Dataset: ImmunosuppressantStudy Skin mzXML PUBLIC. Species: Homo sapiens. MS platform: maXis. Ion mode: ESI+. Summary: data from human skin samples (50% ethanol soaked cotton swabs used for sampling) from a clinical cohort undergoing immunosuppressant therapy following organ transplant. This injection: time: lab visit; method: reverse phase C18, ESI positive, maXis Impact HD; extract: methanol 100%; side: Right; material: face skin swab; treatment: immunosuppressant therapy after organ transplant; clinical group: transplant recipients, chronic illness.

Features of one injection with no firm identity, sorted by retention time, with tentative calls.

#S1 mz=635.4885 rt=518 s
115.113	477 [C7H15O+]
117.092	516 [C6H13O2+]
173.154	999 [C10H21O2+]
175.132	334 [C9H19O3+]
211.094	189
231.195	423 [C13H27O3+]
233.176	302 [C12H25O4+]
311.221	173 [C18H31O4+]
371.242	263 [C20H35O6+]
633.446	374
Best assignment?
Tentative composition C38H67O7+. This scan alone may not settle the call. (p = 0.83)

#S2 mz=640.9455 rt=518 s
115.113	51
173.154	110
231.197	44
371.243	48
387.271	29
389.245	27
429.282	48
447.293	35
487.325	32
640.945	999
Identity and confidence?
By mass alone: 173.154 C10H21O2+, 115.113 C7H15O+. No formula scored well. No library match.

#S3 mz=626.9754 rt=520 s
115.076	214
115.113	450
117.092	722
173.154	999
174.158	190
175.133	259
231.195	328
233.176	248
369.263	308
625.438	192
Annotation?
By mass alone: 173.154 C10H21O2+, 117.092 C6H13O2+, 115.113 C7H15O+, 115.076 C6H11O2+. No formula scored well. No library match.

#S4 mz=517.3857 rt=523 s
95.086	44 [C7H11+]
107.088	45
111.083	39
233.115	999 [C12H18NaO3+]
234.116	204
235.130	274 [C12H20NaO3+]
261.149	53 [C16H21O3+]
417.326	42
515.347	38
517.383	180 [precursor]
Identity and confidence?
Ion C30H54NaO5+, likely [M+Na]+ of C30H54O5; structure open. This scan alone may not settle the call. (p = 0.82)

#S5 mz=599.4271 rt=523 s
137.100	97
183.101	99 [C10H15O3+]
315.154	157
317.172	999 [C17H26NaO4+]
318.176	225
319.188	626 [C17H28NaO4+]
320.190	126
347.224	145
597.412	91
599.427	384 [precursor]
Which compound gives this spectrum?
Tentative composition C35H60NaO6+. (p = 0.53)

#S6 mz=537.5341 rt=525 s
81.069	78 [C6H9+]
119.088	77
175.112	75 [C12H15O+]
211.135	72
281.294	95 [C18H37N2+]
282.278	999 [C18H36NO+]
283.278	260
299.304	218 [C18H39N2O+]
310.308	73
535.396	157
What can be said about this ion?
Ion C34H69N2O2+, likely [M+H]+ of C34H68N2O2; structure open. Class: Fatty Acyls. (p = 0.74).
Structure candidates for C34H68N2O2 [M+H]+, most likely first: N-[2-(hexadecanoylamino)ethyl]hexadecanamide, CCCCCCCCCCCCCCCC(=O)NCCNC(=O)CCCCCCCCCCCCCCC 39%; 2-hexyl-N-[2-(2-hexyldecanoylamino)ethyl]decanamide, CCCCCCCCC(CCCCCC)C(=O)NCCNC(=O)C(CCCCCC)CCCCCCCC 3%; not listed 58%

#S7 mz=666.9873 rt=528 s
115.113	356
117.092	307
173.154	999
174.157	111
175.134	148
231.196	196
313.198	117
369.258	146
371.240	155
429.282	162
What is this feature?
By mass alone: 173.154 C10H21O2+, 117.092 C6H13O2+, 115.113 C7H15O+. No formula scored well. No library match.

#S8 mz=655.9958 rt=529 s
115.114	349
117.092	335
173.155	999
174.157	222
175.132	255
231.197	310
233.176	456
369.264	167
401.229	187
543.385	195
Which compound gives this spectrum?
By mass alone: 173.155 C10H21O2+, 117.092 C6H13O2+. No formula scored well. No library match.

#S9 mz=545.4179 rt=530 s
235.131	78 [C12H20NaO3+]
261.146	999 [C14H22NaO3+]
262.150	107
275.162	79 [C15H24NaO3+]
287.160	39
289.178	95
489.381	41
529.383	52 [C31H54NaO5+]
543.401	102
545.416	328 [precursor]
Best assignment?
Tentative composition C32H58NaO5+. This scan alone may not settle the call. (p = 0.78)

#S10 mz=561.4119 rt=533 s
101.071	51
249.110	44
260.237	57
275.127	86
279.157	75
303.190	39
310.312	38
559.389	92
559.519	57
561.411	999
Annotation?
Tentative composition C32H58NaO6+. Another ion of the same compound would help confirm this.

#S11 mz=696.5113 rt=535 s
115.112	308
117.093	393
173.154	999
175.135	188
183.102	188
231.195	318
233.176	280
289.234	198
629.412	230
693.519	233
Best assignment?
By mass alone: 115.112 C7H15O+. No formula scored well. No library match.

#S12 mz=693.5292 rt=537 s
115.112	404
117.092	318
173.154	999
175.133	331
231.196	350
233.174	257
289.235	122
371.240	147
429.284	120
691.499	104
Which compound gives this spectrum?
By mass alone: 173.154 C10H21O2+, 117.092 C6H13O2+, 115.112 C7H15O+. No formula scored well. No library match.

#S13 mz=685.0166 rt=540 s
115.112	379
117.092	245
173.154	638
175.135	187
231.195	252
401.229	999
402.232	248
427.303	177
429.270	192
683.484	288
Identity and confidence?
By mass alone: 117.092 C6H13O2+. No formula scored well. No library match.

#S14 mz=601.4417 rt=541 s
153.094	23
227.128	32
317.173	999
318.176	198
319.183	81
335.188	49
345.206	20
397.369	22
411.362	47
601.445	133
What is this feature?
Tentative composition C37H61O6+. This scan alone may not settle the call.

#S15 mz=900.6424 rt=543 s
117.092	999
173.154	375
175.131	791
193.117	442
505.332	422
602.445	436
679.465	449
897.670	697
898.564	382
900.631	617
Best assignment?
By mass alone: 173.154 C10H21O2+, 117.092 C6H13O2+. No formula scored well. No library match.

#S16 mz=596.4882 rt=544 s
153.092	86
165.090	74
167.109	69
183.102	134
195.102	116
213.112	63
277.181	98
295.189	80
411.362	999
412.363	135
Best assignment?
Ion formula C35H66NO6+; adduct and structure open. This scan alone may not settle the call. Much of the strong signal is not assigned to this ion.

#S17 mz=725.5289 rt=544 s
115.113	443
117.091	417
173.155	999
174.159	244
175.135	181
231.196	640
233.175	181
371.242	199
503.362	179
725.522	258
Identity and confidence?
By mass alone: 173.155 C10H21O2+. No formula scored well. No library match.

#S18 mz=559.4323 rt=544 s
163.117	33
165.055	35
255.231	43 [C16H31O2+]
261.148	37
269.249	34
273.245	38
275.162	999 [C15H24NaO3+]
276.165	213
557.415	66
559.430	226 [precursor]
Best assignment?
Tentative composition C33H60NaO5+. This scan alone may not settle the call. (p = 0.76)

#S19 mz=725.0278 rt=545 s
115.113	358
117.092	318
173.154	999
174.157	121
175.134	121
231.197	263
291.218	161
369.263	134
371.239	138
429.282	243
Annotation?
By mass alone: 173.154 C10H21O2+, 115.113 C7H15O+. No formula scored well. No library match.

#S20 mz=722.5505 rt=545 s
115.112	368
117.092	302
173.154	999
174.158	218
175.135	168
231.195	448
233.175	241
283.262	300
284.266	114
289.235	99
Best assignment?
By mass alone: 117.092 C6H13O2+, 115.112 C7H15O+. No formula scored well. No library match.

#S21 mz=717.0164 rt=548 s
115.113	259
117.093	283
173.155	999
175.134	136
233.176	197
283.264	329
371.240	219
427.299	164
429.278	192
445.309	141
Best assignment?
By mass alone: 173.155 C10H21O2+, 115.113 C7H15O+. No formula scored well. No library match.

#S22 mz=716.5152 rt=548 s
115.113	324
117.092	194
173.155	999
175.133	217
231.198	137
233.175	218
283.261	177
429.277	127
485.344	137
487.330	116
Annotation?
By mass alone: 173.155 C10H21O2+, 117.092 C6H13O2+. No formula scored well. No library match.

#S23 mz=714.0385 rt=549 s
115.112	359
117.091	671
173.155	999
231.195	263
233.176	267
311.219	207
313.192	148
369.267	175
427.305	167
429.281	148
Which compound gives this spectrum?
By mass alone: 173.155 C10H21O2+, 117.091 C6H13O2+, 115.112 C7H15O+. No formula scored well. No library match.

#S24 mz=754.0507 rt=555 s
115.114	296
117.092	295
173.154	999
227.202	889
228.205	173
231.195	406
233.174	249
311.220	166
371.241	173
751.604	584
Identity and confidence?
By mass alone: 173.154 C10H21O2+, 117.092 C6H13O2+. No formula scored well. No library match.

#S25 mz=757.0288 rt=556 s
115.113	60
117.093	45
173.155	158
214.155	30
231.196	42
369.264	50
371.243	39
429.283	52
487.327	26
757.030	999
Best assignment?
By mass alone: 173.155 C10H21O2+, 115.113 C7H15O+. No formula scored well. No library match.

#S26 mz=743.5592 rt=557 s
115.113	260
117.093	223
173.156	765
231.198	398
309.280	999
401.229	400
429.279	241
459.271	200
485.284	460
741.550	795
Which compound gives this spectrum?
No formula scored well. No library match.

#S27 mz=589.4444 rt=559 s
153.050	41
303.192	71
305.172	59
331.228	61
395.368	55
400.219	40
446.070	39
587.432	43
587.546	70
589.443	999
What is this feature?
Tentative composition C36H61O6+. This scan alone may not settle the call.

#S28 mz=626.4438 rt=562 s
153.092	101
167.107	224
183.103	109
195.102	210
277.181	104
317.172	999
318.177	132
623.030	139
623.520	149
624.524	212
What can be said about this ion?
By mass alone: 153.092 C9H13O2+. No formula scored well. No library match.

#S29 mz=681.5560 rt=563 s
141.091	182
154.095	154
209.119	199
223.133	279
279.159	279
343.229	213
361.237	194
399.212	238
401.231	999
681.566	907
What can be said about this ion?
By mass alone: 141.091 C8H13O2+. No formula scored well. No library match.

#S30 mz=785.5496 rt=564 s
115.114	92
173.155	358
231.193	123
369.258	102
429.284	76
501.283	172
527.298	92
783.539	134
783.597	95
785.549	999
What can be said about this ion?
By mass alone: 173.155 C10H21O2+. No formula scored well. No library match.

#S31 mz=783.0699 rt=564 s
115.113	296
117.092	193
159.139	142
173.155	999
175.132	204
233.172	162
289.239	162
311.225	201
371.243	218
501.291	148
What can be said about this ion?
By mass alone: 159.139 C9H19O2+, 117.092 C6H13O2+, 115.113 C7H15O+. No formula scored well. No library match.

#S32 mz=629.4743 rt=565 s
283.263	61 [C18H35O2+]
317.173	999 [C17H26NaO4+]
318.177	238
319.183	77
343.225	77
345.203	128 [C19H30NaO4+]
347.220	92
626.503	123
627.502	62
629.476	325 [precursor]
Annotation?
Tentative composition C37H66NaO6+. Another ion of the same compound would help confirm this. (p = 0.69)

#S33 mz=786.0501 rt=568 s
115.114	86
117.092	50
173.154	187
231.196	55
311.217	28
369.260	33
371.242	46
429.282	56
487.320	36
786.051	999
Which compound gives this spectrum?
By mass alone: 173.154 C10H21O2+, 117.092 C6H13O2+. No formula scored well. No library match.

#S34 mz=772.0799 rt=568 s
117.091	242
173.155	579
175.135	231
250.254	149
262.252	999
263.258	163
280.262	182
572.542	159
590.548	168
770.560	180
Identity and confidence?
By mass alone: 173.155 C10H21O2+, 117.091 C6H13O2+. No formula scored well. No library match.
